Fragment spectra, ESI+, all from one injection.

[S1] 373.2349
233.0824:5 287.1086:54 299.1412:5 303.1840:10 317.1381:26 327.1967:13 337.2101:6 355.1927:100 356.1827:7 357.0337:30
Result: Best ion formula, uncertain: C23H33O4+. This scan alone may not settle the call. Much of the strong signal is not assigned to this ion. Elutes at 22.0 min.

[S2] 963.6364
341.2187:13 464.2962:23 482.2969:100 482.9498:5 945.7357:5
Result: Best ion formula, uncertain: C46H97N2O14P2+. This scan alone may not settle the call. Elutes at 22.0 min.
Peak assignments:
341.2187 C14H34N2O5P+

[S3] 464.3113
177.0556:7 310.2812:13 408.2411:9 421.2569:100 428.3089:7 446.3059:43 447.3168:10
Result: Ion formula C23H47NO6P+; adduct and structure open. Likely class: Glycerophospholipids. This scan alone may not settle the call. Elutes at 22.1 min.

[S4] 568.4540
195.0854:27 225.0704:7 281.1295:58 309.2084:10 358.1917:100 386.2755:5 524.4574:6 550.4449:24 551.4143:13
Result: Best ion formula, uncertain: C33H62NO6+. This scan alone may not settle the call. Elutes at 22.2 min.

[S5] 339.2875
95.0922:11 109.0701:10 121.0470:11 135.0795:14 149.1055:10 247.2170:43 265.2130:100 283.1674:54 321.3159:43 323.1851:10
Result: Best ion formula, uncertain: C21H39O3+. This scan alone may not settle the call. Much of the strong signal is not assigned to this ion. Elutes at 22.3 min.

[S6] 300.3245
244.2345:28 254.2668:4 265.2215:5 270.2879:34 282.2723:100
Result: Ion formula C19H42NO+; adduct and structure open. This scan alone may not settle the call. Much of the strong signal is not assigned to this ion. Elutes at 22.3 min.

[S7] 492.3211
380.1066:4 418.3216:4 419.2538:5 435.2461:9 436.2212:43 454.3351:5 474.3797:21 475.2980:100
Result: Ion formula C28H47NO4P+; adduct and structure open. This ion alone may not settle the call. Elutes at 22.6 min.

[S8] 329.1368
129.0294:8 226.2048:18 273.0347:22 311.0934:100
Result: Best ion formula, uncertain: C19H21O5+. This scan alone may not settle the call. Much of the strong signal is not assigned to this ion. Elutes at 22.6 min.

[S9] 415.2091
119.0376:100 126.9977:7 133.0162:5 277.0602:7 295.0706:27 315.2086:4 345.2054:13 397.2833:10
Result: Best ion formula, uncertain: C24H31O6+. This scan alone may not settle the call. Much of the strong signal is not assigned to this ion. Elutes at 22.7 min.

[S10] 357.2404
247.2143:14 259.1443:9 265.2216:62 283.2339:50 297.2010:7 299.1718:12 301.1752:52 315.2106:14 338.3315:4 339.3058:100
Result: Ion formula C23H33O3+; adduct and structure open. This scan alone may not settle the call. Much of the strong signal is not assigned to this ion. Elutes at 22.7 min.

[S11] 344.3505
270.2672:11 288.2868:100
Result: Best ion formula, uncertain: C21H46NO2+. Much of the strong signal is not assigned to this ion. Elutes at 22.8 min.

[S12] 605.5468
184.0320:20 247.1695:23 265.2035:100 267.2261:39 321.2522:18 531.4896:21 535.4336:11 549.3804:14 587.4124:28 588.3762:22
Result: Ion formula C39H73O4+; adduct and structure open. This scan alone may not settle the call. Elutes at 23.1 min.

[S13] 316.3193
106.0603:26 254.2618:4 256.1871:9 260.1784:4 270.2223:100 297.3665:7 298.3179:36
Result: Best ion formula, uncertain: C19H42NO2+. Elutes at 23.1 min.

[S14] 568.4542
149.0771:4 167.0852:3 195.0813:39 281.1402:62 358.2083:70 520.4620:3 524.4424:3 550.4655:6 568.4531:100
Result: Best ion formula, uncertain: C33H62NO6+. This scan alone may not settle the call. Elutes at 23.2 min.

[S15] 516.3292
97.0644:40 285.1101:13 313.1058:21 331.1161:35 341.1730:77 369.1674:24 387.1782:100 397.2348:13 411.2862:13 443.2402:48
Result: Likely formula C30H42O6 ([M+NH4]+, ion C30H46NO6+). Elutes at 23.3 min.
Peak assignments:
97.0644 C6H9O+
285.1101 C17H17O4+
331.1161 C18H19O6+ (C12H27N lost)
341.1730 C21H25O4+ (C9H21NO2 lost)
387.1782 C22H27O6+ (C8H19N lost)
397.2348 C25H33O4+ (C5H13NO2 lost)
411.2862 C27H39O3+ (C3H7NO3 lost)
443.2402 C26H35O6+ (C4H11N lost)

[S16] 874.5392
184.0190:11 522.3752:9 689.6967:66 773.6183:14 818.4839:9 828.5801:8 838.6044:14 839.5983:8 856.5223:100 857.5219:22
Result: Best ion formula, uncertain: C45H81NO13P+. This ion alone may not settle the call. Elutes at 23.4 min.

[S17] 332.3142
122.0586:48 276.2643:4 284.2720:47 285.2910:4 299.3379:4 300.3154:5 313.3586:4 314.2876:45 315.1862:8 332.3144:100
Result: Best ion formula, uncertain: C19H42NO3+. This scan alone may not settle the call. Elutes at 23.4 min.

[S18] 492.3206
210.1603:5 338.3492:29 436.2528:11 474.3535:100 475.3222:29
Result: Best ion formula, uncertain: C28H47NO4P+. This ion alone may not settle the call. Much of the strong signal is not assigned to this ion. Elutes at 23.7 min.

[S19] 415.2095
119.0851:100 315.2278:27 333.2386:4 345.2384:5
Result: Best ion formula, uncertain: C24H31O6+. Elutes at 23.7 min.
Peak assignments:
119.0851 C9H11+
Chance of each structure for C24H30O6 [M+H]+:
CCc1ccc(C2OC3COC(c4ccc(CC)cc4)OC3C(C(O)CO)O2)cc1 13%
Dimethyldibenzylidene sorbitol, Cc1ccc(C2OC3COC(c4ccc(C)c(C)c4)OC3C(C(O)CO)O2)cc1C 8%
not listed 79%

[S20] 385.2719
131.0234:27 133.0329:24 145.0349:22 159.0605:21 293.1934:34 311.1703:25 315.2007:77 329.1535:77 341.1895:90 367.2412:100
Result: Best ion formula, uncertain: C25H37O3+. This scan alone may not settle the call. Much of the strong signal is not assigned to this ion. Elutes at 23.7 min.

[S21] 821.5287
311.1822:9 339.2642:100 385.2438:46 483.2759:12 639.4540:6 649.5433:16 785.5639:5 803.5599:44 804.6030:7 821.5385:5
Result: Likely formula C46H77O10P ([M+H]+, ion C46H78O10P+). Likely class: Glycerophospholipids. This scan alone may not settle the call. Elutes at 23.7 min.
Peak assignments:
339.2642 C17H40O4P+
821.5385 C46H78O10P+ (precursor)

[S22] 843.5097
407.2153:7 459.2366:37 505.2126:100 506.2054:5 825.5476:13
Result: Best ion formula, uncertain: C46H77NaO10P+. This ion alone may not settle the call. Elutes at 23.8 min.

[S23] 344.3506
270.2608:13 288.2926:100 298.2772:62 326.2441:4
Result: Ion formula C21H46NO2+; adduct and structure open. This scan alone may not settle the call. Much of the strong signal is not assigned to this ion. Elutes at 23.9 min.

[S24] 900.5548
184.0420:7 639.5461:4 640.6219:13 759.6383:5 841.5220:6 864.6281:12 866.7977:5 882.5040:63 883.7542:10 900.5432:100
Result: Best ion formula, uncertain: C47H83NO13P+. This ion alone may not settle the call. Elutes at 24.0 min.

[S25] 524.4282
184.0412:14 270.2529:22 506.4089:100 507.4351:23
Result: Best ion formula, uncertain: C31H58NO5+. This scan alone may not settle the call. Elutes at 24.0 min.

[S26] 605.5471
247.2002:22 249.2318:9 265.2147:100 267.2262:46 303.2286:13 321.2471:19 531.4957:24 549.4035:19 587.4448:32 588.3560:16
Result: Best ion formula, uncertain: C39H73O4+. Elutes at 24.1 min.

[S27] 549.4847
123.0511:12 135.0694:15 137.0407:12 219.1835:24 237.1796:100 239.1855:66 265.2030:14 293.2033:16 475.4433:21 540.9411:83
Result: Ion formula C35H65O4+; adduct and structure open. This scan alone may not settle the call. Much of the strong signal is not assigned to this ion. Elutes at 24.2 min.

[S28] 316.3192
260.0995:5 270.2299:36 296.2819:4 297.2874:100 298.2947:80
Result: Best ion formula, uncertain: C19H42NO2+. This scan alone may not settle the call. Elutes at 24.2 min.

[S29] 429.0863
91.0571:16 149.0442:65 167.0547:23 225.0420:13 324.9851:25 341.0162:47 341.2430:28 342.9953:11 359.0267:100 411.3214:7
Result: Likely siloxane background ion. Elutes at 24.2 min.

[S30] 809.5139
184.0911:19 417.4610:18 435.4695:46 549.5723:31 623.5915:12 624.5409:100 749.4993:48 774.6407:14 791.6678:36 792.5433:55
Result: Best ion formula, uncertain: C41H78O13P+. This scan alone may not settle the call. Much of the strong signal is not assigned to this ion. Elutes at 24.2 min.

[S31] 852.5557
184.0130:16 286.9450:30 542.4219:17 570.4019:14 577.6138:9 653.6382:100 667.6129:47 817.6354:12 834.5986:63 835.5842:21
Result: Best ion formula, uncertain: C43H83NO13P+. This scan alone may not settle the call. Much of the strong signal is not assigned to this ion. Elutes at 24.3 min.

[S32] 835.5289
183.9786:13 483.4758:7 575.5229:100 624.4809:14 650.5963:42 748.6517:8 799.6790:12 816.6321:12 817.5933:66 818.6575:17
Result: Best ion formula, uncertain: C48H76NaO10+. Much of the strong signal is not assigned to this ion. Elutes at 24.4 min.

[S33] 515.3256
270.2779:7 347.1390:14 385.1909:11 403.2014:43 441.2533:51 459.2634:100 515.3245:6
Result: Best ion formula, uncertain: C31H48O4P+. Elutes at 24.4 min.
Peak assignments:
347.1390 C19H24O4P+ (C12H24 lost)
385.1909 C23H30O3P+ (C8H18O lost)
403.2014 C23H32O4P+ (C8H16 lost)
441.2533 C27H38O3P+ (C4H10O lost)
459.2634 C27H40O4P+ (C4H8 lost)
515.3245 C31H48O4P+ (precursor)

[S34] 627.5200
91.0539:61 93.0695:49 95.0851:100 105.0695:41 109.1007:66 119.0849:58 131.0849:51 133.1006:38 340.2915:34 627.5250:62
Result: Fragments with one fitting formula: 133.1006 C10H13+, 131.0849 C10H11+, 119.0849 C9H11+, 109.1007 C8H13+, 105.0695 C8H9+, 95.0851 C7H11+, 93.0695 C7H9+, 91.0539 C7H7+. Often a marker: 91.0539 (benzyl or tropylium); isomers are possible. Formula: undetermined. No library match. Elutes at 24.6 min.

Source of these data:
Sample origin: Homo sapiens
MS platform: LTQ Orbitrap Velos
Preparation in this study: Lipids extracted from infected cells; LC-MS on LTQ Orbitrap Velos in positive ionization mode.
Treatment: mock infection
Strain: 2B4
Time: 48 h post-infection
Material: cells
Method: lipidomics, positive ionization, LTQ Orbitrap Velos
Dose: MOI 5
Dataset: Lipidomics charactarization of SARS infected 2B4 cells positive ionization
